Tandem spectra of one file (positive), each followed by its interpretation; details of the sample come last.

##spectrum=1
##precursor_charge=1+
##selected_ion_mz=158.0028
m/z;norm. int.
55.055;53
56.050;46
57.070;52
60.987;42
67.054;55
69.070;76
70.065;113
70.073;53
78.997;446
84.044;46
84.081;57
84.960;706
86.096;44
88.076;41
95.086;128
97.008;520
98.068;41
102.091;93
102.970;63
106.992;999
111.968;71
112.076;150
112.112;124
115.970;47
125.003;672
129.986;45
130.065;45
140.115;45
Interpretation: Reads as calcium adduct ion (CaC6H4N3+). (p = 0.67). tR 28 s.

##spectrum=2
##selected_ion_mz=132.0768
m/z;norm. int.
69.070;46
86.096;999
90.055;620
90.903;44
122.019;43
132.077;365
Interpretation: The ion is C4H10N3O2+. Some main peaks are unassigned, so the spectrum may be mixed. tR 30 s.

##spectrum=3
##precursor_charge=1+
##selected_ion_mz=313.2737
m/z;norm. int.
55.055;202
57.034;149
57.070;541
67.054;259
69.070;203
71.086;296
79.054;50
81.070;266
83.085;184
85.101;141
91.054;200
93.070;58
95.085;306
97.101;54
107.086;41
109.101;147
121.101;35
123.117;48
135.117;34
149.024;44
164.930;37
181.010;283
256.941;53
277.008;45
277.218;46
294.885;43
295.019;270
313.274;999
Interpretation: Tentatively the lipid MG 16:0 (C19H38O4, [M+H-H2O]+). (p = 0.52). tR 29 s.
Annotated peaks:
- 313.274 precursor
- 135.117 C10H15+
- 123.117 C9H15+
- 121.101 C9H13+
- 109.101 C8H13+
- 107.086 C8H11+
- 97.101 C7H13+
- 95.085 C7H11+
- 93.070 C7H9+
- 91.054 C7H7+
- 85.101 C6H13+
- 83.085 C6H11+
- 81.070 C6H9+
- 79.054 C6H7+
- 71.086 C5H11+
- 69.070 C5H9+
- 67.054 C5H7+
- 57.070 C4H9+
- 57.034 C3H5O+
- 55.055 C4H7+

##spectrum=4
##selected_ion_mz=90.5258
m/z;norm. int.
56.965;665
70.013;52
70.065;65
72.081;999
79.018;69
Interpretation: No confident match or formula. tR 29 s.

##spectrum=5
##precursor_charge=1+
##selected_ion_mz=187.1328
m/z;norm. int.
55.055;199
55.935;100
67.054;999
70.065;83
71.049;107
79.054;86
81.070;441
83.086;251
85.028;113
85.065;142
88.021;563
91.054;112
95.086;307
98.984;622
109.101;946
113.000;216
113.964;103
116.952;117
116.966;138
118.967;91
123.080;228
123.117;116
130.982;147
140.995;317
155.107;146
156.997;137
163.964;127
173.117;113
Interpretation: Ion C10H19O3+, likely [M+H]+ of C10H18O3; structure open. (p = 0.84). tR 32 s.
Candidates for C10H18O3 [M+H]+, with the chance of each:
- Methyl 9-oxononanoate, COC(=O)CCCCCCCC=O (0.06)
- methyl 2-formyloctanoate, CCCCCCC(C=O)C(=O)OC (0.04)
- none of these (0.90)
Annotated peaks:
- 173.117 C9H17O3+
- 155.107 C9H15O2+
- 123.117 C9H15+
- 123.080 C8H11O+
- 109.101 C8H13+
- 95.086 C7H11+
- 91.054 C7H7+
- 85.065 C5H9O+
- 85.028 C4H5O2+
- 83.086 C6H11+
- 81.070 C6H9+
- 79.054 C6H7+
- 71.049 C4H7O+
- 67.054 C5H7+
- 55.055 C4H7+

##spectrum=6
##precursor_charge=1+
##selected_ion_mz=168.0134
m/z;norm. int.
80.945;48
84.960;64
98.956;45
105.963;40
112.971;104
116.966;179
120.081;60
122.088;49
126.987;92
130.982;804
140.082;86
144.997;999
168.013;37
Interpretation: Not annotated. tR 29 s.

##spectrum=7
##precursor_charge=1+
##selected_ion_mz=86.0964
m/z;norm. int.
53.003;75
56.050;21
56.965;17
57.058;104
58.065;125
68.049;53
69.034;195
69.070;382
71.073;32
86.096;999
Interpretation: Ion C5H12N+, likely [M+H]+ of C5H11N; structure open. (p = 0.80). tR 28 s.
Candidates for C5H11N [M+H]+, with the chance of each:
- pentan-2-imine, CCCC(C)=N (0.06)
- Piperidine, C1CCNCC1 (0.06)
- none of these (0.88)
Annotated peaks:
- 86.096 precursor
- 69.070 C5H9+
- 58.065 C3H8N+
- 56.050 C3H6N+

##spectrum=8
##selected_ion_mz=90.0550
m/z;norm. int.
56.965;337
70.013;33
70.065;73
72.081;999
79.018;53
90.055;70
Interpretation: The ion is C3H8NO2+. Possibly formed in the source. Some main peaks are unassigned, so the spectrum may be mixed. tR 31 s.

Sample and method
Sample origin: Mus musculus
Mass spectrometer: Q Exactive
Preparation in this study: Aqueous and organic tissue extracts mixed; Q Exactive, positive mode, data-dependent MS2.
Sample: material: oesophagus tissue; extract: aqueous and organic extracts mixed; method: Q Exactive, positive mode, ddMS2
Study: Mice GIMap Oesophagus Positive
